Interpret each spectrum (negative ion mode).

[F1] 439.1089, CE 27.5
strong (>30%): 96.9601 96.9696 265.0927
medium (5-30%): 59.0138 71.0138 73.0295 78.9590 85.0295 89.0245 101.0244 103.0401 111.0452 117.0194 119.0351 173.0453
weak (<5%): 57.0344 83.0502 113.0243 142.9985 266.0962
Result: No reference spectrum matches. No confident formula. Small ions: 119.0351 C4H7O4-, 111.0452 C6H7O2-, 103.0401 C4H7O3-, 101.0244 C4H5O3-, 89.0245 C3H5O3-, 85.0295 C4H5O2-, 73.0295 C3H5O2-, 71.0138 C3H3O2-, 59.0138 C2H3O2-.

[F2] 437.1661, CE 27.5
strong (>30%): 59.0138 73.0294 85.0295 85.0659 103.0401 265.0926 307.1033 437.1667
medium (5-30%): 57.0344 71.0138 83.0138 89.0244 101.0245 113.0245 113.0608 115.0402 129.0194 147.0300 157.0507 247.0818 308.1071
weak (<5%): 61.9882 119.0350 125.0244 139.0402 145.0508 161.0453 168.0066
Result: Ion C18H29O12-, likely [M-H]- of C18H30O12; structure open.
Annotated peaks: 57.0344 C3H5O- | 59.0138 C2H3O2- | 71.0138 C3H3O2- | 73.0294 C3H5O2- | 83.0138 C4H3O2- | 85.0295 C4H5O2- | 85.0659 C5H9O- | 89.0244 C3H5O3- | 101.0245 C4H5O3- | 103.0401 C4H7O3- | 113.0245 C5H5O3- | 113.0608 C6H9O2- | 115.0402 C5H7O3- | 129.0194 C5H5O4- | 139.0402 C7H7O3- | 147.0300 C5H7O5- | 157.0507 C7H9O4- | 307.1033 C12H19O9- | 437.1667 C18H29O12- (precursor)

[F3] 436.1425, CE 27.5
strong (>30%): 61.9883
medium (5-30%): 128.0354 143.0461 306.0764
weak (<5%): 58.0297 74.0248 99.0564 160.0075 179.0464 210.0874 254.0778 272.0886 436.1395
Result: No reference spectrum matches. No confident formula. Small ions: 143.0461 C5H7N2O3-, 128.0354 C5H6NO3-.

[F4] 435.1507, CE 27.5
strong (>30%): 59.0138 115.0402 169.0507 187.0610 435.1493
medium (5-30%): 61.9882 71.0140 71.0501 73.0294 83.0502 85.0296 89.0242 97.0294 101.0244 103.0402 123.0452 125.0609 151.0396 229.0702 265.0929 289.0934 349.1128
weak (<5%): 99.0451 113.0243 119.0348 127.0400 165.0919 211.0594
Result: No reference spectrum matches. No confident formula. Precursor loses C6H10O4 to 289.0934. Small ions: 127.0400 C6H7O3-, 125.0609 C7H9O2-, 123.0452 C7H7O2-, 115.0402 C5H7O3-, 103.0402 C4H7O3-, 101.0244 C4H5O3-, 99.0451 C5H7O2-, 97.0294 C5H5O2-, 89.0242 C3H5O3-, 85.0296 C4H5O2-, 83.0502 C5H7O-, 73.0294 C3H5O2-, 71.0501 C4H7O-, 71.0140 C3H3O2-, 59.0138 C2H3O2-.

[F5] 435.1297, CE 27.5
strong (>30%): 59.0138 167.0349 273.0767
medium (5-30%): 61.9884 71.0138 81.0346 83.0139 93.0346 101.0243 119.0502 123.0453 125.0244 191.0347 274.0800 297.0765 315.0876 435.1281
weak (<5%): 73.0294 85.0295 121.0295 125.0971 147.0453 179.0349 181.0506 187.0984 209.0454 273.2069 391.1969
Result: Tentatively Phloridzin, O=C(CCc1ccc(O)cc1)c1c(O)cc(O)cc1OC1OC(CO)C(O)C(O)C1O or a related isomer (C21H24O10, [M-H]-). Class: Flavonoids.
Annotated peaks: 59.0138 C2H3O2- | 71.0138 C3H3O2- | 81.0346 C5H5O- | 83.0139 C4H3O2- | 85.0295 C4H5O2- | 93.0346 C6H5O- | 101.0243 C4H5O3- | 119.0502 C8H7O- | 123.0453 C7H7O2- | 125.0244 C6H5O3- | 167.0349 C8H7O4- | 187.0984 C9H15O4- | 191.0347 C10H7O4- | 209.0454 C10H9O5- | 273.0767 C15H13O5- | 315.0876 C17H15O6- | 435.1281 C21H23O10- (precursor)
Structure candidates for C21H24O10 [M-H]-, most likely first: Phloridzin, O=C(CCc1ccc(O)cc1)c1c(O)cc(O)cc1OC1OC(CO)C(O)C(O)C1O 0.56 | Trilobatin, O=C(CCc1ccc(O)cc1)c1c(O)cc(OC2OC(CO)C(O)C(O)C2O)cc1O 0.07 | not listed 0.37

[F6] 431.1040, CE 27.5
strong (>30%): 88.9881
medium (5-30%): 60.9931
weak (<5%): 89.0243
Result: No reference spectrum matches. Ranked ion formulas (unconfirmed): C14H23O15-, score 0.79; C18H25O8P2-, score 0.18. Assuming C14H23O15-: fragments: 89.0243 C3H5O3-, 88.9881 C2HO4-, 60.9931 CHO3-.

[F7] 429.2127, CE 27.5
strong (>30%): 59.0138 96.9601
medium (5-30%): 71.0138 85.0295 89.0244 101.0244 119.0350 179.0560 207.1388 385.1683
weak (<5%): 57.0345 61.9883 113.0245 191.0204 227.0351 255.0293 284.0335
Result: Ion C21H33O9-, likely [M-H]- of C21H34O9; structure open.
Annotated peaks: 59.0138 C2H3O2- | 71.0138 C3H3O2- | 85.0295 C4H5O2- | 89.0244 C3H5O3- | 101.0244 C4H5O3- | 119.0350 C4H7O4- | 179.0560 C6H11O6- | 207.1388 C13H19O2-

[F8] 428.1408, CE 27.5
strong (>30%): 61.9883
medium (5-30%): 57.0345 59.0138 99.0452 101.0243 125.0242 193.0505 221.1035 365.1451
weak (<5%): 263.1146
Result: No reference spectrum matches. No confident formula. Small ions: 101.0243 C4H5O3-, 99.0452 C5H7O2-, 59.0138 C2H3O2-, 57.0345 C3H5O-.

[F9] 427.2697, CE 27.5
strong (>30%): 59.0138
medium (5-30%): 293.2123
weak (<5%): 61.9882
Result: Ion formula probably C23H39O7-.
Annotated peaks: 59.0138 C2H3O2- | 293.2123 C18H29O3-

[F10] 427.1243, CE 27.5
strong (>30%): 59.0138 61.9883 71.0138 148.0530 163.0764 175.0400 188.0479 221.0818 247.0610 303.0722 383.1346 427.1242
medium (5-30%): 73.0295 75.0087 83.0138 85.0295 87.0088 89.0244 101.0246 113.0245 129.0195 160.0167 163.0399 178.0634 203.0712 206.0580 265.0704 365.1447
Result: Ion formula C19H23O11-; adduct and structure open.
Annotated peaks: 59.0138 C2H3O2- | 71.0138 C3H3O2- | 73.0295 C3H5O2- | 75.0087 C2H3O3- | 83.0138 C4H3O2- | 85.0295 C4H5O2- | 87.0088 C3H3O3- | 89.0244 C3H5O3- | 101.0246 C4H5O3- | 113.0245 C5H5O3- | 129.0195 C5H5O4- | 148.0530 C9H8O2-• | 163.0399 C9H7O3- | 163.0764 C10H11O2- | 175.0400 C10H7O3- | 178.0634 C10H10O3-• | 188.0479 C11H8O3-• | 203.0712 C12H11O3- | 221.0818 C12H13O4- | 247.0610 C13H11O5- | 303.0722 C12H15O9- | 383.1346 C18H23O9- (loss of CO2) | 427.1242 C19H23O11- (precursor)

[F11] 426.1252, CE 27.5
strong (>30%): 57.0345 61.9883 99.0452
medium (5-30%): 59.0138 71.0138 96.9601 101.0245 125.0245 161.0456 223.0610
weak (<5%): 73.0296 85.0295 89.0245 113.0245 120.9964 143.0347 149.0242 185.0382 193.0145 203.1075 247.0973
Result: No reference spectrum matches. No confident formula. Small ions: 125.0245 C6H5O3-, 101.0245 C4H5O3-, 99.0452 C5H7O2-, 71.0138 C3H3O2-, 59.0138 C2H3O2-, 57.0345 C3H5O-.

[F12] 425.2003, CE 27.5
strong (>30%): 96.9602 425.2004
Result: Ion C22H33O6S-, likely [M-H]- of C22H34O6S; structure open.
Annotated peaks: 96.9602 HO4S- | 425.2004 C22H33O6S- (precursor)

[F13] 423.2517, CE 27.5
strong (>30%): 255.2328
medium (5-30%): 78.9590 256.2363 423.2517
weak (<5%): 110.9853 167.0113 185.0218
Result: Tentatively CCCCCCCCCCCCCCCC(=O)OCC(O)COP(=O)(O)OC or a related isomer (C20H41O7P, [M-H]-). Class: Glycerophospholipids.
Annotated peaks: 78.9590 O3P- | 110.9853 CH4O4P- | 167.0113 C4H8O5P- | 255.2328 C16H31O2- | 423.2517 C20H40O7P- (precursor)
Structure candidates for C20H41O7P [M-H]-, most likely first: CCCCCCCCCCCCCCCC(=O)OCC(O)COP(=O)(O)OC 0.56 | CCCCCCCCCCCCCCCC(=O)OC(CO)COP(=O)(O)OC (in silico) 0.04 | (2-methoxy-3-phosphonooxypropyl) hexadecanoate, CCCCCCCCCCCCCCCC(=O)OCC(COP(=O)(O)O)OC 0.04 | not listed 0.36

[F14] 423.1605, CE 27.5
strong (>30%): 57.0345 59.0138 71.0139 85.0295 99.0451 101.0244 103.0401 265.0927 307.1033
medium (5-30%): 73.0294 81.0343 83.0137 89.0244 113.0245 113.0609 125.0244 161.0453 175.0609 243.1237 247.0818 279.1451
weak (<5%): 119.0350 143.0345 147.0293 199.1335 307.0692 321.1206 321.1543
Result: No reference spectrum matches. No confident formula. Small ions: 125.0244 C6H5O3-, 113.0609 C6H9O2-, 113.0245 C5H5O3-, 103.0401 C4H7O3-, 101.0244 C4H5O3-, 99.0451 C5H7O2-, 89.0244 C3H5O3-, 85.0295 C4H5O2-, 83.0137 C4H3O2-, 73.0294 C3H5O2-, 71.0139 C3H3O2-, 59.0138 C2H3O2-, 57.0345 C3H5O-. Often a marker: 89.0244 (lactate); isomers are possible.

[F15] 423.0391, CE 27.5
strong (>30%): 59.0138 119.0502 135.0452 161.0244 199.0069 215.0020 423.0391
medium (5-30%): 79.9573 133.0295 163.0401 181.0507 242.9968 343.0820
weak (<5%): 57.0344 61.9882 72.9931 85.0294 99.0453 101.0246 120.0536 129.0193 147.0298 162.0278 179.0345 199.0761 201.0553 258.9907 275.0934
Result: Ion formula probably C18H15O10S-.
Annotated peaks: 59.0138 C2H3O2- | 119.0502 C8H7O- | 129.0193 C5H5O4- | 133.0295 C8H5O2- | 135.0452 C8H7O2- | 161.0244 C9H5O3- | 163.0401 C9H7O3- | 181.0507 C9H9O4- | 199.0069 C8H7O4S- | 199.0761 C13H11O2- | 215.0020 C8H7O5S- | 242.9968 C9H7O6S- | 423.0391 C18H15O10S- (precursor)

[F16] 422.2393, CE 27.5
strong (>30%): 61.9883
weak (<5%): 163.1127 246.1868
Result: Ion formula probably C19H36NO9-.
Annotated peaks: 163.1127 C11H15O-

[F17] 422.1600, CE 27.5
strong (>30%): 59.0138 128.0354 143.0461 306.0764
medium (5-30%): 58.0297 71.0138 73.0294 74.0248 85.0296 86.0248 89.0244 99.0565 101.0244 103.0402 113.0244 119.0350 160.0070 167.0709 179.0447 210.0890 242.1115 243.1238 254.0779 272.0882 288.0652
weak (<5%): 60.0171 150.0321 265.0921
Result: Ion C16H28N3O8S-, likely [M-H]- of C16H29N3O8S; structure open.
Annotated peaks: 58.0297 C2H4NO- | 59.0138 C2H3O2- | 71.0138 C3H3O2- | 73.0294 C3H5O2- | 74.0248 C2H4NO2- | 85.0296 C4H5O2- | 86.0248 C3H4NO2- | 89.0244 C3H5O3- | 99.0565 C4H7N2O- | 101.0244 C4H5O3- | 103.0402 C4H7O3- | 113.0244 C5H5O3- | 119.0350 C4H7O4- | 128.0354 C5H6NO3- | 143.0461 C5H7N2O3- | 150.0321 C6H4N3O2- | 160.0070 C5H6NO3S- | 210.0890 C9H12N3O3- | 243.1238 C12H19O5- | 306.0764 C10H16N3O6S-

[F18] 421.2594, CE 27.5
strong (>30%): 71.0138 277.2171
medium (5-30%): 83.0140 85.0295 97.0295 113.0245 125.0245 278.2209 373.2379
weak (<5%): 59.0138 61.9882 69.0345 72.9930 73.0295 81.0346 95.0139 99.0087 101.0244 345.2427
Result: Ion C24H37O6-, likely [M-H]- of C24H38O6; structure open.

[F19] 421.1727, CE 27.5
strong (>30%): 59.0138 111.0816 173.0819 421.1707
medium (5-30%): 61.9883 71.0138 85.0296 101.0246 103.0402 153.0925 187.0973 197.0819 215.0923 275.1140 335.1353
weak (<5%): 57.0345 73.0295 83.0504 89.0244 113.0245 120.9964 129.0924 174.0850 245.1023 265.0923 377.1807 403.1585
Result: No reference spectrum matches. Ranked ion formulas (unconfirmed): C19H25N4O7-, score 0.66. The first would be C19H26N4O7 as [M-H]-. Assuming C19H25N4O7-: fragments: 275.1140 C12H19O7-, 215.0923 C10H15O5-, 197.0819 C10H13O4-, 187.0973 C9H15O4-, 173.0819 C8H13O4-, 153.0925 C9H13O2-, 129.0924 C7H13O2-, 111.0816 C7H11O-, 103.0402 C4H7O3-, 101.0246 C4H5O3-, 85.0296 C4H5O2-, 83.0504 C5H7O-, 71.0138 C3H3O2-, 59.0138 C2H3O2-, 57.0345 C3H5O-.

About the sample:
Species named by the depositors: Melia azedarach
Instrument: Q Exactive
Dataset: Reference metabolome of Melia azedarach, several tissues, redundant spectra removed
